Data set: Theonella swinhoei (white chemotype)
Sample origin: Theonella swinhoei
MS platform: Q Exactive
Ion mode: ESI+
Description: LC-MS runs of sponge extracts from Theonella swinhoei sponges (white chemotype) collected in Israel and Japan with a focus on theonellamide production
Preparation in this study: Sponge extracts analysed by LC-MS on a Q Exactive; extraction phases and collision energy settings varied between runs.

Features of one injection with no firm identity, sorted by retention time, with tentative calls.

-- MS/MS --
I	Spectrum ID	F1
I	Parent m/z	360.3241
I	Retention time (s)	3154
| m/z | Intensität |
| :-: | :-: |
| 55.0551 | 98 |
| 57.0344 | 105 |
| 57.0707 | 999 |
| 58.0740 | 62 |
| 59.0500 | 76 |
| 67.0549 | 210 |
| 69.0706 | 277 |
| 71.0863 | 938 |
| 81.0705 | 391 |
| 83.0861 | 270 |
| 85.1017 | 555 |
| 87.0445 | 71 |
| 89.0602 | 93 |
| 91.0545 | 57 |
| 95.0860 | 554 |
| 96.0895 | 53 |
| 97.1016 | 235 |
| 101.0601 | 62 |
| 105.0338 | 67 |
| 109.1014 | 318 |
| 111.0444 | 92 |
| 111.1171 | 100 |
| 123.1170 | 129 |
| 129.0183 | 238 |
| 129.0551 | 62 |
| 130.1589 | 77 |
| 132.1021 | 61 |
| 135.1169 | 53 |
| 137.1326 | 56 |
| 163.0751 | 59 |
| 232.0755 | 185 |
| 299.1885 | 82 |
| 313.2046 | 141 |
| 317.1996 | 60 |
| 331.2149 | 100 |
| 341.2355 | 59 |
Fragments with one fitting formula: 137.1326 C10H17+, 135.1169 C10H15+, 132.1021 C6H14NO2+, 129.0551 C6H9O3+, 123.1170 C9H15+, 111.1171 C8H15+, 111.0444 C6H7O2+, 109.1014 C8H13+, 101.0601 C5H9O2+, 97.1016 C7H13+, 95.0860 C7H11+, 91.0545 C7H7+, 89.0602 C4H9O2+, 87.0445 C4H7O2+, 85.1017 C6H13+, 83.0861 C6H11+, 81.0705 C6H9+, 71.0863 C5H11+, 69.0706 C5H9+, 67.0549 C5H7+, 59.0500 C3H7O+, 57.0707 C4H9+.

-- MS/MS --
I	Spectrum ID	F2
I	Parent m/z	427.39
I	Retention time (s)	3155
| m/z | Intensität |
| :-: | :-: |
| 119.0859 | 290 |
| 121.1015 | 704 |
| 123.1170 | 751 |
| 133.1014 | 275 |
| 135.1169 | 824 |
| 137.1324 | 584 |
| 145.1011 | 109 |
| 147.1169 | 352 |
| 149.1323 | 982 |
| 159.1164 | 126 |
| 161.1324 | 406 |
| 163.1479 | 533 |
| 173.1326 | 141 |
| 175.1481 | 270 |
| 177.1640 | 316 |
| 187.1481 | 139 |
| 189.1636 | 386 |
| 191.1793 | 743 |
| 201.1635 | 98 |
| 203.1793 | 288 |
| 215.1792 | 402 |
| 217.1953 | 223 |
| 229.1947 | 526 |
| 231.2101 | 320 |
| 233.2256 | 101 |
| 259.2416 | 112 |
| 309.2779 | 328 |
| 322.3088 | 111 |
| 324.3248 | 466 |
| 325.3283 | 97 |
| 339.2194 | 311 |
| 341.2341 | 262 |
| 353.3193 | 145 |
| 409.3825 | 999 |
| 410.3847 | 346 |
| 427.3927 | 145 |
Fragments with one fitting formula: 173.1326 C13H17+, 147.1169 C11H15+, 137.1324 C10H17+, 135.1169 C10H15+, 133.1014 C10H13+, 123.1170 C9H15+, 121.1015 C9H13+, 119.0859 C9H11+.

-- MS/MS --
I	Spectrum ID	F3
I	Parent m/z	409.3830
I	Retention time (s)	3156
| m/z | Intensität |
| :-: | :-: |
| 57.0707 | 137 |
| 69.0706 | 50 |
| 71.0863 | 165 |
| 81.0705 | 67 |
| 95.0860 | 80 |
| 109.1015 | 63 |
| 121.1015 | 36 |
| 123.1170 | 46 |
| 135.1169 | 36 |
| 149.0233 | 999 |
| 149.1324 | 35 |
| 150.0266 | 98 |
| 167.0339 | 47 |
Fragments with one fitting formula: 109.1015 C8H13+, 95.0860 C7H11+, 81.0705 C6H9+, 71.0863 C5H11+, 57.0707 C4H9+.
